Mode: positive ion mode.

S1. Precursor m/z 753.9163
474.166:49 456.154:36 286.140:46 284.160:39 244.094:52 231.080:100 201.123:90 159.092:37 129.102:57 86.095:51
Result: By mass alone: 129.102 C6H13N2O+. No formula scored well. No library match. RT 368 s.

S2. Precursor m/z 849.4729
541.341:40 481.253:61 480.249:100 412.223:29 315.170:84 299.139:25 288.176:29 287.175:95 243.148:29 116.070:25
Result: By mass alone: 116.070 C5H10NO2+. No formula scored well. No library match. RT 370 s.

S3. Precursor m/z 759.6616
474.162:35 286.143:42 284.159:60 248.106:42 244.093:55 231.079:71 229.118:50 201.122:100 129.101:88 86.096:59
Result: By mass alone: 86.096 C5H12N+. Commonly read as 86.096 (leucine or isoleucine immonium), though other structures fit. No formula scored well. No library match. RT 389 s.

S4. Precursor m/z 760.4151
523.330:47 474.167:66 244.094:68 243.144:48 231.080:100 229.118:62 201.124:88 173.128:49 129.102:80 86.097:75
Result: By mass alone: 129.102 C6H13N2O+, 86.097 C5H12N+. Commonly read as 86.097 (leucine or isoleucine immonium), though other structures fit. No formula scored well. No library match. RT 393 s.

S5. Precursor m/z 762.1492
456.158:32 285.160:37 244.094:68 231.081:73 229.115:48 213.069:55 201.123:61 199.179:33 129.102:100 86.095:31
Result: By mass alone: 129.102 C6H13N2O+. No formula scored well. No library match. RT 397 s.

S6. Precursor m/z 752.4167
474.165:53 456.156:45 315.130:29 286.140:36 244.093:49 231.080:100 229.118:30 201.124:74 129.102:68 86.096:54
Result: By mass alone: 86.096 C5H12N+. Commonly read as 86.096 (leucine or isoleucine immonium), though other structures fit. No formula scored well. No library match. RT 409 s.

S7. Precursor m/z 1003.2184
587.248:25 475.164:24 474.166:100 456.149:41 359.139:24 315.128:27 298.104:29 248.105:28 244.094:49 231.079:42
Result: No formula scored well. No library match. RT 423 s.

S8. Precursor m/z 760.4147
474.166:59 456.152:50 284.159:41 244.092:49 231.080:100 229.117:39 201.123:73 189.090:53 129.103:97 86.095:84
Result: By mass alone: 129.103 C6H13N2O+. No formula scored well. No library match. RT 426 s.

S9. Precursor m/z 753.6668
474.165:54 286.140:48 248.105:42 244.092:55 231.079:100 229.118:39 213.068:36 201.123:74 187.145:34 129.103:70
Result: By mass alone: 129.103 C6H13N2O+. No formula scored well. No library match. RT 438 s.

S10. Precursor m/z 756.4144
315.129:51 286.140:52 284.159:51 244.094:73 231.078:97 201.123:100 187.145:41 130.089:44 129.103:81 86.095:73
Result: By mass alone: 129.103 C6H13N2O+. No formula scored well. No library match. RT 440 s.

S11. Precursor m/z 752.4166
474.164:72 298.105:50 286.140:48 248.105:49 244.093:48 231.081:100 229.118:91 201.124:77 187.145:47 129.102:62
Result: By mass alone: 129.102 C6H13N2O+. No formula scored well. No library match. RT 473 s.

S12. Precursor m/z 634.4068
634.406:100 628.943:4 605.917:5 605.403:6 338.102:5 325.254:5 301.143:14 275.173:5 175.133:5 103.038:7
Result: By mass alone: 103.038 C4H7O3+. No formula scored well. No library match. RT 478 s.

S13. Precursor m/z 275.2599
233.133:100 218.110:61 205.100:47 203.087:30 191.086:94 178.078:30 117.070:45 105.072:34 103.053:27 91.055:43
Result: No formula scored well. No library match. RT 503 s.

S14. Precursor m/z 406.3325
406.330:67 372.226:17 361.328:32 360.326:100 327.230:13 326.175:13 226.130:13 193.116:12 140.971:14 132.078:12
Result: Tentative composition C25H44NO3+. Some main peaks are unassigned, so the spectrum may be mixed. RT 510 s.

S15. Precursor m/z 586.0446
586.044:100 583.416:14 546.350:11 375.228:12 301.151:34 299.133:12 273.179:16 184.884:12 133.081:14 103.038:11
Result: By mass alone: 103.038 C4H7O3+. No formula scored well. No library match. RT 545 s.

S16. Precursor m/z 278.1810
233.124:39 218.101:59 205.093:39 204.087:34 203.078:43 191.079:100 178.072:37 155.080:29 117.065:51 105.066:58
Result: By mass alone: 117.065 C4H9N2O2+, 105.066 C3H9N2O2+. No formula scored well. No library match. RT 582 s.

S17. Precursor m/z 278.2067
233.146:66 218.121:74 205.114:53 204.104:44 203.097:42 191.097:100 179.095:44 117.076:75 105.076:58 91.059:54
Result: No formula scored well. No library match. RT 678 s.

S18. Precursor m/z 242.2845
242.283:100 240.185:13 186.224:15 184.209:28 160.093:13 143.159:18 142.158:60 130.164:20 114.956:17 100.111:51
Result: [M]+ of C16H36N; best candidate, uncertain: Tetrabutylammonium, CCCC[N+](CCCC)(CCCC)CCCC. RT 779 s.

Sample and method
Species: Mus musculus
MS platform: maXis
Study design: Fecal metabolomics of young male mice given human milk oligosaccharides or related oligosaccharides (2FL, 3SL, 6SL, GOS, pooled HMO) in drinking water. Feces were sampled before, during and after treatment to follow the metabolic effect over time.
Material: feces
Time: day of treatment: d2
Treatment stage: Treatment
Method: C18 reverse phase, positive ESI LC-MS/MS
Treatment: HMO in drinking water
